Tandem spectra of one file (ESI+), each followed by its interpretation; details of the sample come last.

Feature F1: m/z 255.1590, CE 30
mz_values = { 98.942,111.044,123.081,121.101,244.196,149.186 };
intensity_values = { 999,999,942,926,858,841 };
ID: Best ion formula, uncertain: C14H23O4+. A better scan would help confirm this. The spectrum may be mixed. RT = 9.0 min

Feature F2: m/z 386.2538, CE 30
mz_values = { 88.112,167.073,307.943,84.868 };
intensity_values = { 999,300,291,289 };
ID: The ion is C20H36NO6+. A better scan would help confirm this. The spectrum may be mixed. RT = 9.0 min

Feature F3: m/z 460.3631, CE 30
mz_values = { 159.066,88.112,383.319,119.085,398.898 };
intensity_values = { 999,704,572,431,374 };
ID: Peaks explained: 159.066 C7H11O4+, 119.085 C9H11+. Best ion formula, uncertain: C25H50NO6+. The spectrum may be mixed. RT = 9.0 min

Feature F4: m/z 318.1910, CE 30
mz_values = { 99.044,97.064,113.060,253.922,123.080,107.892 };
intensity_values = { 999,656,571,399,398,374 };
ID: Main product ions: 123.080 C8H11O+, 113.060 C6H9O2+, 99.044 C5H7O2+, 97.064 C6H9O+. Likely formula C15H24O6 ([M+NH4]+, ion C15H28NO6+). RT = 9.0 min

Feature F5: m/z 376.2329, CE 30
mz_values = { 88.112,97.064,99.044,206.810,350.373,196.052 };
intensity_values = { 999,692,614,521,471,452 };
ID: Best ion formula, uncertain: C18H34NO7+. A better scan would help confirm this. RT = 9.0 min

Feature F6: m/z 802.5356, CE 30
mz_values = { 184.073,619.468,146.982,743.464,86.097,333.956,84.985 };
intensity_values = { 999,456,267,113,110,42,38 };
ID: Fragment formulas: 146.982 C2H5NaO4P+, 86.097 C5H12N+. Best ion formula, uncertain: C44H78NNaO8P+. RT = 9.0 min

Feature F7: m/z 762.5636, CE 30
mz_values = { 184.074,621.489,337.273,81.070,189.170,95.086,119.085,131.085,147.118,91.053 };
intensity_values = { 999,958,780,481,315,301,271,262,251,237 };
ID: Fragments with one fitting formula: 131.085 C10H11+, 119.085 C9H11+, 81.070 C6H9+. The spectrum may be mixed. RT = 9.0 min

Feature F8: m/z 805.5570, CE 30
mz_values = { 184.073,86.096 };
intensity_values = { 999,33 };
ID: Lipid PC 38:7 (C46H78NO8P, [M+H]+); chains and positions are not fixed. What was isolated is the M+1 isotope of that ion. RT = 9.0 min

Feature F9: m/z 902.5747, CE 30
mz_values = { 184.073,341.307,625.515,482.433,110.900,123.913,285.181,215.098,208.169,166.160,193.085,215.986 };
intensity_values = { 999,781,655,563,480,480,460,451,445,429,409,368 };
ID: Best ion formula, uncertain: C47H85NO13P+. A better scan would help confirm this. RT = 9.0 min

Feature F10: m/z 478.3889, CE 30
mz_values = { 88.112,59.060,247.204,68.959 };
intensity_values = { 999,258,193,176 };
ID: Best ion formula, uncertain: C29H52NO4+. Likely class: Steroids and steroid derivatives. The spectrum may be mixed. RT = 9.0 min

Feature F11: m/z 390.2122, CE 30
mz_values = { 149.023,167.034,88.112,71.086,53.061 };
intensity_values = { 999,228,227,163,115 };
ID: Fragments with one fitting formula: 88.112 C5H14N+, 71.086 C5H11+. The spectrum may be mixed. RT = 9.0 min

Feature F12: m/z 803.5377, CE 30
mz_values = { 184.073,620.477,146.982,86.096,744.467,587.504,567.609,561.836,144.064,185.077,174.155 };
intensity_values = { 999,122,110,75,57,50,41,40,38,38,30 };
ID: The ion is C44H78NNaO8P+. Likely class: Glycerophospholipids. What was isolated is the M+1 isotope of that ion. The spectrum may be mixed. RT = 9.0 min

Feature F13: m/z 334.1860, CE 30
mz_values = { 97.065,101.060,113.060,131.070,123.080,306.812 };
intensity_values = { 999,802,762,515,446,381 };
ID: Peaks explained: 131.070 C6H11O3+, 123.080 C8H11O+, 113.060 C6H9O2+, 101.060 C5H9O2+, 97.065 C6H9O+. Likely formula C15H24O7 ([M+NH4]+, ion C15H28NO7+). RT = 9.0 min

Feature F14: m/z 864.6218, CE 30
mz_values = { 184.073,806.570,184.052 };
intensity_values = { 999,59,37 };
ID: Best ion formula, uncertain: C48H87N3O8P+. Another ion of the same compound would help confirm this. RT = 9.0 min

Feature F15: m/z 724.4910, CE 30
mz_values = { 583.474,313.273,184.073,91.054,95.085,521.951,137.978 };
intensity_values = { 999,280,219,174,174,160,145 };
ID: Main product ions: 313.273 C19H37O3+, 184.073 C5H15NO4P+, 91.054 C7H7+. The ion is C40H71NO8P+. RT = 9.0 min

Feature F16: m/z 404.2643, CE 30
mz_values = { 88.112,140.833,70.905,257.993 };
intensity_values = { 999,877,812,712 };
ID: Best ion formula, uncertain: C20H38NO7+. A better scan would help confirm this. Much of the strong signal is not assigned to this ion. RT = 9.0 min

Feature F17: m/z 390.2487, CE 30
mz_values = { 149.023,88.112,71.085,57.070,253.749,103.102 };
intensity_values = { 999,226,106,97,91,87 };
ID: Fragments with one fitting formula: 88.112 C5H14N+, 71.085 C5H11+, 57.070 C4H9+. RT = 9.0 min

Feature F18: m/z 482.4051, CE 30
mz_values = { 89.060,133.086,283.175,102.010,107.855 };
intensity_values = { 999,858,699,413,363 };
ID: Likely formula C25H52O7 ([M+NH4]+, ion C25H56NO7+). A better scan would help confirm this. RT = 9.1 min.
Ranked candidates for C25H52O7 [M+NH4]+: CCCCCCCCCCCCCOCCOCCOCCOCCOCCOCCO: 25%; CCCCCCCCCCCC(C)OCCOCCOCCOCCOCCOCCO (in silico): 5%; not listed: 70%

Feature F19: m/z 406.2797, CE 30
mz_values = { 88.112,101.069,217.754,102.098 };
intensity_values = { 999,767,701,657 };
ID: Best ion formula, uncertain: C20H40NO7+. Another ion of the same compound would help confirm this. The spectrum may be mixed. RT = 9.1 min

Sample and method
Source: Caenorhabditis elegans
Instrument: Thermo Orbitrap ID-X Tribrid
Study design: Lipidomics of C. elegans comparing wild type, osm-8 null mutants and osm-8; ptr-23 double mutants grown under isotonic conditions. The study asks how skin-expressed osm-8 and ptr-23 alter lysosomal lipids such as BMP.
Sample metadata: method: positive mode lipidomics, C18; genotype: osm-8(dr170) ptr-23(dr180) double mutant; material: whole worms (day 1 adults); medium: NGM plates with OP50, 51 mM NaCl; time: day 1 adult
Study: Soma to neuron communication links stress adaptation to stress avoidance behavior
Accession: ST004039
